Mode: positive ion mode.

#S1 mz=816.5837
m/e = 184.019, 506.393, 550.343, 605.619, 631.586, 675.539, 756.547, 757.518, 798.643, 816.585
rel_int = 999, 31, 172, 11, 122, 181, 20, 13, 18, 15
Best ion formula, uncertain: C48H83NO7P+. Some main peaks are unassigned, so the spectrum may be mixed. Retention time: 2381 s.

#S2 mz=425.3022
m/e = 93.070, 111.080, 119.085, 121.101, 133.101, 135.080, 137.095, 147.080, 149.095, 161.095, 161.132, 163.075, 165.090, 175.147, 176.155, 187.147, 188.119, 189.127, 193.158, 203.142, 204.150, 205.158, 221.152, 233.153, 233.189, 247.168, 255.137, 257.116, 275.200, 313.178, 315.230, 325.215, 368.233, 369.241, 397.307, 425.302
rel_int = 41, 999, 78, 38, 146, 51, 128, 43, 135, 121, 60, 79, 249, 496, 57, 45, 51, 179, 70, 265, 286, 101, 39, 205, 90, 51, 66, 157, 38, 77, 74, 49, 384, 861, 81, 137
Neutral losses: C4H8 to 369.241. Tentative formulas, best first: C28H41O3+ 0.36; C21H46O6P+ 0.12. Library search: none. Retention time: 2246 s.

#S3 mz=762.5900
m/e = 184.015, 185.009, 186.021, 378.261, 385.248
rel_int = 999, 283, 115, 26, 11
Best ion formula, uncertain: C42H85NO8P+. A better scan would help confirm this. Confidence 0.68. Retention time: 2789 s.
Peak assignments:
- 184.015: C7H7NO3P+

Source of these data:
Organism: Homo sapiens
Acquired on: LTQ Orbitrap Velos
Preparation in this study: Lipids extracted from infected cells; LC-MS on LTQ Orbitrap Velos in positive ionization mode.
Treatment: mock infection
Method: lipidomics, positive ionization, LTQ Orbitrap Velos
Dose: MOI 5
Material: cells
Strain: 2B4
Time: 12 h post-infection
Dataset: Lipidomics charactarization of SARS infected 2B4 cells positive ionization
Accession: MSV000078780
